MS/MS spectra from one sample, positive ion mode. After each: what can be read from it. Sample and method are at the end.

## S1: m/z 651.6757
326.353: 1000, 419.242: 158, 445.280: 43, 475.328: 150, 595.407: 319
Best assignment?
Ion formula probably C42H87N2O2+. A better scan would help confirm this. (p = 0.79). Retention 47.3 min.

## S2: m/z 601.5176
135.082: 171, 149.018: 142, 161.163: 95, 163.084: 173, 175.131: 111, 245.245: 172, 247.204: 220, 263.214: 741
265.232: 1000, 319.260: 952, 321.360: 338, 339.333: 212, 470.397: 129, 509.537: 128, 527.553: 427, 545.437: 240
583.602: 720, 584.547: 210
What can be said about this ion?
Ion formula probably C39H69O4+. Retention 48.8 min.

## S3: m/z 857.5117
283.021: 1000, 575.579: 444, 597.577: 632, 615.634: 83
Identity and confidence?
Likely the lipid PI 34:2 (C43H79O13P, [M+Na]+). A better scan would help confirm this. (p = 0.71). Retention 47.1 min.
Fragment ions: 575.579 C39H75O2+; 597.577 C38H77O4+

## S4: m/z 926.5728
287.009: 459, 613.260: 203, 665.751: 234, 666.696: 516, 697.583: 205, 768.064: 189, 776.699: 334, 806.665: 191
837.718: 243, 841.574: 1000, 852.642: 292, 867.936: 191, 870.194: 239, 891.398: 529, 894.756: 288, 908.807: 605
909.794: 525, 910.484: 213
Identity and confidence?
Ion formula probably C49H85NO13P+. Some main peaks are unassigned, so the spectrum may be mixed. Retention 47.7 min.

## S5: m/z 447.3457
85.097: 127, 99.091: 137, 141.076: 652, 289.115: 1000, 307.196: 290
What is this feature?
Ion formula probably C28H47O4+. A better scan would help confirm this. Some main peaks are unassigned, so the spectrum may be mixed. Retention 48.6 min.

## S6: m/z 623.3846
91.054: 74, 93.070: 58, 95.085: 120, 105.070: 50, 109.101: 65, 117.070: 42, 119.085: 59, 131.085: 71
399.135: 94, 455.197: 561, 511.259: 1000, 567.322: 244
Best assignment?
Precursor loses C4H8 to 567.322. Low-mass fragments fit 131.085 C10H11+, 119.085 C9H11+, 109.101 C8H13+, 105.070 C8H9+, 95.085 C7H11+, 93.070 C7H9+, 91.054 C7H7+. Ranked ion formulas (unconfirmed): C38H56O5P+ 0.09. Retention 46.7 min.

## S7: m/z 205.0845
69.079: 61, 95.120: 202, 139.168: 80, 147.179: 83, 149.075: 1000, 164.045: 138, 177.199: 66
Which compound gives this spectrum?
Ion formula probably C12H13O3+. A better scan would help confirm this. Some main peaks are unassigned, so the spectrum may be mixed. Retention 48.1 min.

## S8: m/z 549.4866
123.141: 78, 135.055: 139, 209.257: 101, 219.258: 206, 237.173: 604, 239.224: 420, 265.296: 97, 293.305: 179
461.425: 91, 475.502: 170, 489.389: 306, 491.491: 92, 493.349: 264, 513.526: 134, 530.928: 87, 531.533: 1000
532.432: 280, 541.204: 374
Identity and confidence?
The ion is C35H65O4+. A better scan would help confirm this. Retention 46.7 min.

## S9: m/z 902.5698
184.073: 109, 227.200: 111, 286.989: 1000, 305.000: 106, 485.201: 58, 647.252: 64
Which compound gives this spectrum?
Likely the lipid PI 38:5 (C47H81O13P, [M+NH4]+). This ion alone may not settle the call. (p = 0.81). Retention 48.0 min.
Fragment ions: 184.073 C5H15NO4P+; 227.200 C14H27O2+

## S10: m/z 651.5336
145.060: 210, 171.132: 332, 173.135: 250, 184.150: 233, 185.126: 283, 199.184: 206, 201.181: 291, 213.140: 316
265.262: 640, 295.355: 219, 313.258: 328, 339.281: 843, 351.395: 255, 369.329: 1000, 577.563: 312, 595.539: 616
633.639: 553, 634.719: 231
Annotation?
Ion formula probably C43H71O4+. A better scan would help confirm this. Retention 49.0 min.

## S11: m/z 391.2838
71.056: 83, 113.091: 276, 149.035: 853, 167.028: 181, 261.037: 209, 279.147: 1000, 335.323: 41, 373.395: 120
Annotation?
Ion formula probably C24H39O4+. Some main peaks are unassigned, so the spectrum may be mixed. Retention 47.6 min.

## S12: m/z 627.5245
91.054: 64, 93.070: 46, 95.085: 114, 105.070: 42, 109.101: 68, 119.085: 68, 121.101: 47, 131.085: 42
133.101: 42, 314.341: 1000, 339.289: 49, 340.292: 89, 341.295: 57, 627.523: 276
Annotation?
Low-mass fragments fit 119.085 C9H11+, 109.101 C8H13+, 95.085 C7H11+, 91.054 C7H7+. Retention 48.3 min.

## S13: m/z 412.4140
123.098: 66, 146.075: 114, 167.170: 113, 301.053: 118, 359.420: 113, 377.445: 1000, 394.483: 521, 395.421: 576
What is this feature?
Ion formula probably C26H54NO2+. Some main peaks are unassigned, so the spectrum may be mixed. Retention 49.1 min.

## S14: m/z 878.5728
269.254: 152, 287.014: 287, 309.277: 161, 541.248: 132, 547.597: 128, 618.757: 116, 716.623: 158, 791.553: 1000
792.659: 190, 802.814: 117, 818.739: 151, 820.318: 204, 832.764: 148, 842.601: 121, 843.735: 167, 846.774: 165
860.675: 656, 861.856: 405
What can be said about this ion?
Ion formula probably C45H85NO13P+. Some main peaks are unassigned, so the spectrum may be mixed. Retention 48.9 min.

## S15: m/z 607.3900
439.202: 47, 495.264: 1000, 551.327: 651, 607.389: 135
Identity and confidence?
Ion C38H56O4P+, likely [M+H]+ of C38H55O4P; structure open. (p = 0.87). Retention 48.4 min.
Chance of each structure for C38H55O4P [M+H]+: 0.17 CC(C)(C)c1ccc(OP(=O)(Oc2ccc(C(C)(C)C)cc2C(C)(C)C)Oc2ccc(C(C)(C)C)cc2C(C)(C)C)cc1 (in silico); 0.03 (2-tert-butylphenyl) bis(2,4-ditert-butylphenyl) phosphate, CC(C)(C)c1ccc(OP(=O)(Oc2ccccc2C(C)(C)C)Oc2ccc(C(C)(C)C)cc2C(C)(C)C)c(C(C)(C)C)c1; 0.80 other
Fragment ions: 439.202 C26H32O4P+; 495.264 C30H40O4P+; 551.327 C34H48O4P+ loss of C4H8; 607.389 C38H56O4P+ precursor

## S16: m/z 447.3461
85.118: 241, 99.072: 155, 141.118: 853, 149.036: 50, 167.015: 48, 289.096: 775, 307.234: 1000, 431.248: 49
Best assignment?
Ion formula probably C28H47O4+. A better scan would help confirm this. Some main peaks are unassigned, so the spectrum may be mixed. Retention 47.5 min.

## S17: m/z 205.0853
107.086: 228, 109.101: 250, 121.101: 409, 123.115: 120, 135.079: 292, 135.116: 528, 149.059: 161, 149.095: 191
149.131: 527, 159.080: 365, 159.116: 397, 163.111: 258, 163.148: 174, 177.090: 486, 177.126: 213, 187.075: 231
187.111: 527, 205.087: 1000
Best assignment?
Ion formula probably C12H13O3+. Retention 47.0 min.

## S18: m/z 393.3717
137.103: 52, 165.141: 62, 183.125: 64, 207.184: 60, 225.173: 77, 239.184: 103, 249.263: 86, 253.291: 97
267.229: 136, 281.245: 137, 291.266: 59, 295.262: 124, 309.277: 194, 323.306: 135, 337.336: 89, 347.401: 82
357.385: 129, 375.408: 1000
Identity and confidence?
Ion formula probably C26H49O2+. A better scan would help confirm this. Some main peaks are unassigned, so the spectrum may be mixed. Retention 47.6 min.

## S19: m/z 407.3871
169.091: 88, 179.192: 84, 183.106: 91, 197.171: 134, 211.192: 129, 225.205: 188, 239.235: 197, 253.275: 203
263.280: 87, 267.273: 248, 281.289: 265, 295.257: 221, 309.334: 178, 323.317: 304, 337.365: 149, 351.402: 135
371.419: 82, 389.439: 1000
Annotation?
The ion is C27H51O2+. A better scan would help confirm this. Some main peaks are unassigned, so the spectrum may be mixed. Retention 48.6 min.

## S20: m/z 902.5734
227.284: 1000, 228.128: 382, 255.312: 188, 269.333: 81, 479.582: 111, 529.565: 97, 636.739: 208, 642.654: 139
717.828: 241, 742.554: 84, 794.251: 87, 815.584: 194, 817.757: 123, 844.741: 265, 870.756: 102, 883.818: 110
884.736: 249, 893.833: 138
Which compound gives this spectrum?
Ion formula probably C47H85NO13P+. Retention 49.1 min.

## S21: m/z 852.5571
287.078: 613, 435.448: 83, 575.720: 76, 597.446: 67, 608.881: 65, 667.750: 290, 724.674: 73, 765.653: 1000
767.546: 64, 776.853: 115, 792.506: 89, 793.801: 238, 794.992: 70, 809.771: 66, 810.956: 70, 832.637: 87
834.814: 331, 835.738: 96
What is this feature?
Ion formula probably C43H83NO13P+. This ion alone may not settle the call. Some main peaks are unassigned, so the spectrum may be mixed. Retention 46.9 min.

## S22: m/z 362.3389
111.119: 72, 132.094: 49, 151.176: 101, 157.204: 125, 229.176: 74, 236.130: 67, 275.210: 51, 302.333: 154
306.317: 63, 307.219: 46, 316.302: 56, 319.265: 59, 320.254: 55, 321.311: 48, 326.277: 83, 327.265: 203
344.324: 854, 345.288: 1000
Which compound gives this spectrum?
Ion formula probably C24H44NO+. A better scan would help confirm this. Retention 49.1 min.

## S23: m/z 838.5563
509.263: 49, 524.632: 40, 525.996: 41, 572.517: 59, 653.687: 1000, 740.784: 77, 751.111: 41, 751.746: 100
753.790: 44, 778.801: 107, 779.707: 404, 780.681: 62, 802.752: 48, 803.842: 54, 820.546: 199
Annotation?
The ion is C46H81NO10P+. A better scan would help confirm this. Some main peaks are unassigned, so the spectrum may be mixed. Retention 46.7 min.

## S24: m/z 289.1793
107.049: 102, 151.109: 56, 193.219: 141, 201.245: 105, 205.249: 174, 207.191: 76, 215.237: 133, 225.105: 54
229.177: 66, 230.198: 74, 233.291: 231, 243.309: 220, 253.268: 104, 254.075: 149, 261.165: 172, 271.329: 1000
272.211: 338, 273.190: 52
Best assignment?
Ion formula probably C18H25O3+. A better scan would help confirm this. Some main peaks are unassigned, so the spectrum may be mixed. Retention 48.7 min.

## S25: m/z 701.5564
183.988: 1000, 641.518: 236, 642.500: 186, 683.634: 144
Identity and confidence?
The ion is C39H78N2O6P+. A better scan would help confirm this. Retention 48.2 min.

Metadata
Source: Homo sapiens
Mass spectrometer: LTQ Orbitrap Velos
Sample: material: primary lung fibroblasts; method: lipidomics LC-MS/MS, HSST3 column, positive mode; time: 36 h; treatment: mock infection (control)
Project: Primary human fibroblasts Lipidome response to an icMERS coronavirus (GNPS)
